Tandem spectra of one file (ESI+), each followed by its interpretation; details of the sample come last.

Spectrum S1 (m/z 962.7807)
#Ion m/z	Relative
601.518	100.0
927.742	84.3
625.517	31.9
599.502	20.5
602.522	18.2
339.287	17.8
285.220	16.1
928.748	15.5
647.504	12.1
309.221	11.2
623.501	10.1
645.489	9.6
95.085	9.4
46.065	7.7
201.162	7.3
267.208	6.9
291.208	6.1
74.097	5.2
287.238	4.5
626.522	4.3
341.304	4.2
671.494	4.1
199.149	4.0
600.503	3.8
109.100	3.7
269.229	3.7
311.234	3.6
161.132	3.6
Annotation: Neutral losses: H2O + NH3 to 927.742. Low-mass fragments fit 95.085 C7H11+, 74.097 C4H12N+, 46.065 C2H8N+.

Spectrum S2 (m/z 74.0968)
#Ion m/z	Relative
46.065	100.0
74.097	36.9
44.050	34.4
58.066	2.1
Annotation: Ion formula C4H12N+; adduct and structure open. Estimated probability 1.00.
Peaks:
  44.050: C2H6N+ (loss of C2H6)
  46.065: C2H8N+ (loss of C2H4)
  74.097: precursor

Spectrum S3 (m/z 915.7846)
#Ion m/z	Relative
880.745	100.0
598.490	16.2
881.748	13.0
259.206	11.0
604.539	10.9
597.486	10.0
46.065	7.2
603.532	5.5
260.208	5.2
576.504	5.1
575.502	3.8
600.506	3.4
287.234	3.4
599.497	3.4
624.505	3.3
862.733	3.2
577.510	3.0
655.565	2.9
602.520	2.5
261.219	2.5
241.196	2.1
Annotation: Ion formula C57H104NO7+; adduct and structure open. What was isolated is the M+1 isotope of that ion.

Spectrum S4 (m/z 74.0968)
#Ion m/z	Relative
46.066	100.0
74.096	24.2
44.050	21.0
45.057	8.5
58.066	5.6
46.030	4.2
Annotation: Ion formula C4H12N+; adduct and structure open. A better scan would help confirm this. Estimated probability 0.98.
Peaks:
  44.050: C2H6N+ (loss of C2H6)
  46.066: C2H8N+ (loss of C2H4)
  58.066: C3H8N+ (loss of CH4)
  74.096: precursor

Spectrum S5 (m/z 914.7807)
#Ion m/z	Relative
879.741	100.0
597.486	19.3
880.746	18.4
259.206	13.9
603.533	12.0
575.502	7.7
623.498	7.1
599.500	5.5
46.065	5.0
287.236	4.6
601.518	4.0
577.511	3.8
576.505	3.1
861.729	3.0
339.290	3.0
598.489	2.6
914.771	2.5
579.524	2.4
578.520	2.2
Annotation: Tentative composition C57H104NO7+.
Peaks:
  259.206: C18H27O+
  287.236: C20H31O+
  575.502: C37H67O4+
  597.486: C39H65O4+
  599.500: C39H67O4+
  603.533: C39H71O4+
  879.741: C57H99O6+ (loss of H2O + NH3)
  914.771: precursor

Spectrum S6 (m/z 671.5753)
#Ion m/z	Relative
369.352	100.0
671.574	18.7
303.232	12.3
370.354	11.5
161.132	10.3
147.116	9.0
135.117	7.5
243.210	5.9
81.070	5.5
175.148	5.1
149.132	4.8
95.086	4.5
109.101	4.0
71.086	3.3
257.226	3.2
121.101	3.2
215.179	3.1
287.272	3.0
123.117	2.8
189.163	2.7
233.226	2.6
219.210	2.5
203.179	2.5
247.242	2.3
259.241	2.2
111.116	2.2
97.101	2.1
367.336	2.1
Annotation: Tentatively the lipid CE 18:2 (C45H76O2, [M+Na]+). This spectrum alone may not be enough to confirm it. Estimated probability 0.52.
Peaks:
  81.070: C6H9+
  95.086: C7H11+
  109.101: C8H13+
  135.117: C10H15+
  147.116: C11H15+
  149.132: C11H17+
  161.132: C12H17+
  175.148: C13H19+
  243.210: C18H27+
  303.232: C20H31O2+
  369.352: C27H45+
  671.574: precursor

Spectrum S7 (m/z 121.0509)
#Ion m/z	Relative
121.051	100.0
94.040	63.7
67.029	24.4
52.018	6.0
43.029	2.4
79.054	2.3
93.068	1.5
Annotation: [M+H]+ of C5H4N4, probably Purine, c1ncc2nc[nH]c2n1. Estimated probability 0.86.
Peaks:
  52.018: C3H2N+ (loss of C2H3N3)
  67.029: C3H3N2+ (loss of C2H2N2)
  94.040: C4H4N3+ (loss of HCN)
  121.051: precursor
Chance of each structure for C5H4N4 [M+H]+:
  86% Purine, c1ncc2nc[nH]c2n1
  14% not listed

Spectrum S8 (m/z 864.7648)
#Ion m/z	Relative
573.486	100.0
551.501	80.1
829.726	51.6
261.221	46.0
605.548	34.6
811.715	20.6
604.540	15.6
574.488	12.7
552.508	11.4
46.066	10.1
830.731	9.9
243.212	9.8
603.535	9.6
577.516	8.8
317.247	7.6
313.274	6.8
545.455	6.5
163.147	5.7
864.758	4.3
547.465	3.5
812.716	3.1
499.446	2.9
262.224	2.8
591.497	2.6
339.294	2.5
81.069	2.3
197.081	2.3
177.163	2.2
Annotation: Ion formula C53H102NO7+; adduct and structure open. Estimated probability 0.98.
Peaks:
  163.147: C12H19+
  261.221: C18H29O+
  313.274: C19H37O3+
  317.247: C21H33O2+
  551.501: C35H67O4+
  577.516: C37H69O4+
  603.535: C39H71O4+
  604.540: C39H72O4+•
  605.548: C39H73O4+
  811.715: C53H95O5+ (loss of 2 H2O + NH3)
  829.726: C53H97O6+ (loss of H2O + NH3)
  864.758: precursor

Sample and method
Source: Homo sapiens
Instrument: 6545 Q-TOF LC/MS
Study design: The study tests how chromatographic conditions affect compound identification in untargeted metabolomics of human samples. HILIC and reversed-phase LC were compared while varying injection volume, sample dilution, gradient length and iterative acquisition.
Sample: dose: 50 uL injection
Data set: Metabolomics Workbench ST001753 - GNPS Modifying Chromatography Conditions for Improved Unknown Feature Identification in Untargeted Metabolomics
